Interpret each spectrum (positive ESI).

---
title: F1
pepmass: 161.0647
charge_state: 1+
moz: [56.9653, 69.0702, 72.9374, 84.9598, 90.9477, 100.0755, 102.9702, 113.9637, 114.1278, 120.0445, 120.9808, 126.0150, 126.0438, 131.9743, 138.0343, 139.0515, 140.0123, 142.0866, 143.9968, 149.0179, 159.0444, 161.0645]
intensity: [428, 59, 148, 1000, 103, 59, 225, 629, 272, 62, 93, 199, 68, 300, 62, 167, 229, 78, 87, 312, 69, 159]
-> Small ions: 69.0702 C5H9+. tR 1.9 min.

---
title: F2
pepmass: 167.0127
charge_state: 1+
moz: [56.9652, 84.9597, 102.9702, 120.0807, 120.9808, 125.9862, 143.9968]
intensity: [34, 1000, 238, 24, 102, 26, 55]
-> Reads as inorganic or metal-containing ion. tR 2.2 min.

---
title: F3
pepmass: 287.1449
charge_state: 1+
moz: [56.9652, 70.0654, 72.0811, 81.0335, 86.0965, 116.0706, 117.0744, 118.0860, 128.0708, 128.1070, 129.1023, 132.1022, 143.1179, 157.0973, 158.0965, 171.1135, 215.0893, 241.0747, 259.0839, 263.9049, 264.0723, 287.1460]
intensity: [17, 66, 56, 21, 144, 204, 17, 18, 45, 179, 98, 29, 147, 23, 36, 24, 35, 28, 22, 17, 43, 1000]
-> Small ions: 86.0965 C5H12N+, 72.0811 C4H10N+, 70.0654 C4H8N+. tR 2.1 min.

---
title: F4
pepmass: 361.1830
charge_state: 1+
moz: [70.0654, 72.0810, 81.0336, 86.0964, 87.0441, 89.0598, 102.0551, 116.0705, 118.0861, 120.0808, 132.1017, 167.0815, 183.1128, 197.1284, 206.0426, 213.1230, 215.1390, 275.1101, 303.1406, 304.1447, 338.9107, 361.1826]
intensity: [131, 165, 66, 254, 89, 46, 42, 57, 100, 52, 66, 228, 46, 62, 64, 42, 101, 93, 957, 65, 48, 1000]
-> Small ions: 86.0964 C5H12N+, 72.0810 C4H10N+, 70.0654 C4H8N+. tR 2.3 min.

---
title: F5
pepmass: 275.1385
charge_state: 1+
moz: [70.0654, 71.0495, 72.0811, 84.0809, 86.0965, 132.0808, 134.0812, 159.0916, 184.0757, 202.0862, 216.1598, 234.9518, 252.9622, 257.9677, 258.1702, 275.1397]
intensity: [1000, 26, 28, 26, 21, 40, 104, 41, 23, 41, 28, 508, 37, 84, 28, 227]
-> Assigned ions: 202.0862 C12H12NO2+, 159.0916 C10H11N2+, 134.0812 C5H12NO3+, 70.0654 C4H8N+. Best ion formula, uncertain: C15H19N2O3+. tR 2.2 min.
Candidates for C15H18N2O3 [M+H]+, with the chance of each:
0.32 O=C(O)C1Cc2ccccc2CN1C(=O)C1CCCN1
0.68 something else

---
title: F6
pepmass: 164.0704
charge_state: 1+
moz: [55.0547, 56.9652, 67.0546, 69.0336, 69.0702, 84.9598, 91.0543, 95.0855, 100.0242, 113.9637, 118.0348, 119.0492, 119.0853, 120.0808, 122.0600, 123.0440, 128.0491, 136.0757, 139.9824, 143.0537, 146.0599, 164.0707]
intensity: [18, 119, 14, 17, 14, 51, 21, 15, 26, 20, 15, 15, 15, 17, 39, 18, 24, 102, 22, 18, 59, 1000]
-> Mass differences fit H2O to 146.0599, CO to 136.0757, 2 H2O to 128.0491, C2H2O to 122.0600. Ion C9H10NO2+, likely [M+H]+ of C9H9NO2; structure open. tR 2.1 min.

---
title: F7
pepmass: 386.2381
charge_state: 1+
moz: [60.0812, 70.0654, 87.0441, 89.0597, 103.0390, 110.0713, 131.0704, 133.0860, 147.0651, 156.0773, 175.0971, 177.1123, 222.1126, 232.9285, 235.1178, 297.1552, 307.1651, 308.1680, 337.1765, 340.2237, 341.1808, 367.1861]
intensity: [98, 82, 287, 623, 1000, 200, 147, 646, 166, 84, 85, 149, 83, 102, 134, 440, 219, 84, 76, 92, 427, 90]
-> Probably not a sample metabolite as such: magnesium adduct ion, MgC18H36NO6+. tR 2.0 min.

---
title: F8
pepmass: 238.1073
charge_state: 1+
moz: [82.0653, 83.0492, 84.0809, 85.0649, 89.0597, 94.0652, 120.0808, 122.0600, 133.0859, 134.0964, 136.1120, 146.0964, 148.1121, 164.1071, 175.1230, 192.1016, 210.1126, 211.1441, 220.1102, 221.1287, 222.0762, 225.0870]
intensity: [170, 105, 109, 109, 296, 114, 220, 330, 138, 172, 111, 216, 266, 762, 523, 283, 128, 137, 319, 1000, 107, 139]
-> Mass differences fit CO to 210.1126, CH2O2 to 192.1016, C2H2O3 to 164.1071. Best ion formula, uncertain: C12H16NO4+. tR 2.2 min.
Candidates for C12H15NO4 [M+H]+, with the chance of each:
0.05 CC1OC(=O)Cn2c(C=O)ccc2C(O)C1C
0.05 CC1OC(=O)C(n2c(C=O)ccc2CO)C1C
0.04 CCC(C)C1(O)C(=O)OCc2ccc(C=O)n21 (in silico)
0.86 something else

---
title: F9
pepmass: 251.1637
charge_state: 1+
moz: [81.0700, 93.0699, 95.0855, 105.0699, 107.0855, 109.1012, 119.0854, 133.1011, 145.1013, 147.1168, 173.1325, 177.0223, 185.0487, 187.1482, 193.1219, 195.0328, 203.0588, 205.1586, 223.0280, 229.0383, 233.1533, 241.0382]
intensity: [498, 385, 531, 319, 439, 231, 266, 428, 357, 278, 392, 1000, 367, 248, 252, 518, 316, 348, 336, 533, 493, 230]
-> Mass differences fit H2O to 233.1533, CH2O2 to 205.1586, CH2O2 + H2O to 187.1482. Small ions: 107.0855 C8H11+, 95.0855 C7H11+, 81.0700 C6H9+. tR 2.2 min.

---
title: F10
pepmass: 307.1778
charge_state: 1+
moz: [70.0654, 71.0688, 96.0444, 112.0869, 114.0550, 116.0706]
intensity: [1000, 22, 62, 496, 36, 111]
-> Small ions: 116.0706 C5H10NO2+, 96.0444 C5H6NO+, 70.0654 C4H8N+. tR 2.2 min.

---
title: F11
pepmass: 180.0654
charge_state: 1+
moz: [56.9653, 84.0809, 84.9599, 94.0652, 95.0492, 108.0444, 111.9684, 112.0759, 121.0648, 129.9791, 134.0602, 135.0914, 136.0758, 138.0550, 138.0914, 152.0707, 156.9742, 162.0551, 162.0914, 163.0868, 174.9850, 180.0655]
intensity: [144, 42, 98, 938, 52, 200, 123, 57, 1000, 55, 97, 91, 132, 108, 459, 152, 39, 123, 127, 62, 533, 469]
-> Mass differences fit H2O to 162.0551, CO to 152.0707, CO2 to 136.0758, C3H2O3 to 94.0652. Fragments: 162.0551 C9H8NO2+, 152.0707 C8H10NO2+, 136.0758 C8H10NO+, 121.0648 C8H9O+, 108.0444 C6H6NO+, 94.0652 C6H8N+. Ion C9H10NO3+, likely [M+H]+ of C9H9NO3; structure open. tR 2.0 min.
Candidates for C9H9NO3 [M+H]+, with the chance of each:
0.14 4-Acetamidobenzoic acid, CC(=O)Nc1ccc(C(=O)O)cc1
0.86 something else

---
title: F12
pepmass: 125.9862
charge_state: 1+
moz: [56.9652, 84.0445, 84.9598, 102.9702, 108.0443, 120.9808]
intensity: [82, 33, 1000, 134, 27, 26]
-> Probably not a sample metabolite as such: calcium adduct ion, CaC3H4NO2+. tR 2.2 min.

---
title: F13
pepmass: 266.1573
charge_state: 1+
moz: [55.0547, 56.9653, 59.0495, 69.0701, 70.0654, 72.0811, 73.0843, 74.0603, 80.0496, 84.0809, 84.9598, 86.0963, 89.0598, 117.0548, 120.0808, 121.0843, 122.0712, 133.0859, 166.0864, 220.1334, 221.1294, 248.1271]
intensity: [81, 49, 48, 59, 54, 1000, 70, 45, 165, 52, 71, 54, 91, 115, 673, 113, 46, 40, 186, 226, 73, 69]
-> Ion C14H21N2O3+, likely [M+H]+ of C14H20N2O3; structure open. Class: Carboxylic acids and derivatives. What was isolated is the M+1 isotope of that ion. tR 1.9 min.

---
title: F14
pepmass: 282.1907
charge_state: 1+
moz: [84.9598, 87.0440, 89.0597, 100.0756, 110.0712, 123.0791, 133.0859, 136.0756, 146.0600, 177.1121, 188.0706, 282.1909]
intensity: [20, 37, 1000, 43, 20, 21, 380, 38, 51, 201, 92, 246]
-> Likely 18-Crown-6, C1COCCOCCOCCOCCOCCO1 (C12H24O6, [M+NH4]+). Class: Organooxygen compounds. tR 2.1 min.
Candidates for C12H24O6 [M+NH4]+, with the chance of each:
0.78 18-Crown-6, C1COCCOCCOCCOCCOCCO1
0.22 something else

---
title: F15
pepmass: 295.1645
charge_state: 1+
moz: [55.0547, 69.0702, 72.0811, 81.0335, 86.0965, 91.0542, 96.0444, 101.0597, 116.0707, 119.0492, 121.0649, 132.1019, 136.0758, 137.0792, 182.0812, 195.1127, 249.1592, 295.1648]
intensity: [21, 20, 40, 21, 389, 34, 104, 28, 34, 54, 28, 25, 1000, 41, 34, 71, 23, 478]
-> Likely Ile-Tyr, CCC(C)C(N)C(=O)NC(Cc1ccc(O)cc1)C(=O)O or a close isomer (C15H22N2O4, [M+H]+). Class: Carboxylic acids and derivatives. tR 2.0 min.
Candidates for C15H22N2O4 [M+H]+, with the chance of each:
0.30 H-Leu-Tyr-OH, CC(C)CC(N)C(=O)NC(Cc1ccc(O)cc1)C(=O)O
0.06 Ile-Tyr, CCC(C)C(N)C(=O)NC(Cc1ccc(O)cc1)C(=O)O
0.06 H-Tyr-Leu-OH, CC(C)CC(NC(=O)C(N)Cc1ccc(O)cc1)C(=O)O
0.58 something else

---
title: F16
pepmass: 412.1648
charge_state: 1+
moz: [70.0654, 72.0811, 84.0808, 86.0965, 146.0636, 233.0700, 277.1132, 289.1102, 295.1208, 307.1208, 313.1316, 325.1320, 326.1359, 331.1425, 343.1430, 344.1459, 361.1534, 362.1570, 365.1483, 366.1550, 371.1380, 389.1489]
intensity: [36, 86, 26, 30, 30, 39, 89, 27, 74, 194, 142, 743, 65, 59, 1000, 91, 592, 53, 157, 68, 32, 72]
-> Small ions: 72.0811 C4H10N+. Ranked ion formulas (unconfirmed): C16H30NO9S+ (90% of fragment height). tR 2.2 min.

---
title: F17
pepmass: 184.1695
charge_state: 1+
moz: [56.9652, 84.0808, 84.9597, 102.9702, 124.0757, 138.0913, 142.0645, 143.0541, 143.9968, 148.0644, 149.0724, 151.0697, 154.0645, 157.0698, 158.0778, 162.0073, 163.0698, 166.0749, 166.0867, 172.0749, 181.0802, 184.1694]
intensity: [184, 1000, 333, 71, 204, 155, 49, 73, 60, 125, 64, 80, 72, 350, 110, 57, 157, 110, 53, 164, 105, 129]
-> Ion formula C11H22NO+; adduct and structure open. Some main peaks are unassigned, so the spectrum may be mixed. tR 2.2 min.

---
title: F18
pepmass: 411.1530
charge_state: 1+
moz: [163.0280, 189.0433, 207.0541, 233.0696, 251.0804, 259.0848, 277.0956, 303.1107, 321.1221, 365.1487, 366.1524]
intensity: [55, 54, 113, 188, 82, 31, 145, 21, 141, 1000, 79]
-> Mass differences fit CH2O2 to 365.1487. Ranked ion formulas (unconfirmed): C14H27N4O8S+ (90% of fragment height). tR 2.0 min.

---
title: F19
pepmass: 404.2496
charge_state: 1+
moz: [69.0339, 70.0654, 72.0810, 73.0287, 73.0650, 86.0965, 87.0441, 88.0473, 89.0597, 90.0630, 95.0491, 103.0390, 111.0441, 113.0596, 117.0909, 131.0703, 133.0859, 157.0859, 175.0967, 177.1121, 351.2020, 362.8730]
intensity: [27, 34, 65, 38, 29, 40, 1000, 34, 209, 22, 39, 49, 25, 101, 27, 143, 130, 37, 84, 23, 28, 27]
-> Best ion formula, uncertain: C16H38NO10+. Another ion of the same compound would help confirm this. tR 2.2 min.

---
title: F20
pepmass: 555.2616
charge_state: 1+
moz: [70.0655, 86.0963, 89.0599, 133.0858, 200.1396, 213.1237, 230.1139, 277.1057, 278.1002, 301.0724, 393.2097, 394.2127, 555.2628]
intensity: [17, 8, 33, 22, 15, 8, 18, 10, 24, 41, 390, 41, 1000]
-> Mass differences fit C6H10O5 to 393.2097. Ion C22H44NaO14+, likely [M+Na]+ of C22H44O14; structure open. tR 2.2 min.
Candidates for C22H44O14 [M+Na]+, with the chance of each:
0.18 OCCOCCOCCOCCOCCOCCOCCOCCOC1OC(CO)C(O)C(O)C1O (in silico)
0.82 something else

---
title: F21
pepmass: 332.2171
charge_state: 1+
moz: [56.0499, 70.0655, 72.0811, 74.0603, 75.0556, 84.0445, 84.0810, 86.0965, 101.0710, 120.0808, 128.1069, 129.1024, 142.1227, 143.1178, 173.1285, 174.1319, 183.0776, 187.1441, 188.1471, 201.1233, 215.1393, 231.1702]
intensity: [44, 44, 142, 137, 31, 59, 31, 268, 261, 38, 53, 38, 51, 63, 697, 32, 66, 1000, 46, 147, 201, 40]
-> Peaks explained: 187.1441 C9H19N2O2+, 173.1285 C8H17N2O2+, 101.0710 C4H9N2O+, 86.0965 C5H12N+. Ion C15H30N3O5+, likely [M+H]+ of C15H29N3O5; structure open. tR 2.2 min.
Candidates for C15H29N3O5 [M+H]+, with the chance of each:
0.20 Thr-Val-Leu, CC(C)CC(NC(=O)C(NC(=O)C(N)C(C)O)C(C)C)C(=O)O
0.14 Thr-Val-Ile, CCC(C)C(NC(=O)C(NC(=O)C(N)C(C)O)C(C)C)C(=O)O
0.66 something else

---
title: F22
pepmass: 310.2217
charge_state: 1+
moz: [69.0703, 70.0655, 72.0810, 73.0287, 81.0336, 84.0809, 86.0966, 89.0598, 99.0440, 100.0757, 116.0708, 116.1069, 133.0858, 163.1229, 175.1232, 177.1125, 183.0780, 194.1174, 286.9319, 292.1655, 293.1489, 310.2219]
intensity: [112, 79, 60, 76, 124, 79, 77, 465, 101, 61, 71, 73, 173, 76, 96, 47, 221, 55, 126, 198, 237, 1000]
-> Best ion formula, uncertain: C14H32NO6+. A better scan would help confirm this. tR 2.1 min.

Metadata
Organism: Homo sapiens
Acquired on: Q Exactive
Study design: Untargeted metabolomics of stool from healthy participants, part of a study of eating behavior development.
Extract: ethanol-water (9:1)
Material: stool
Clinical group: healthy
Method: C18 RP-UHPLC, Q Exactive, positive mode
Data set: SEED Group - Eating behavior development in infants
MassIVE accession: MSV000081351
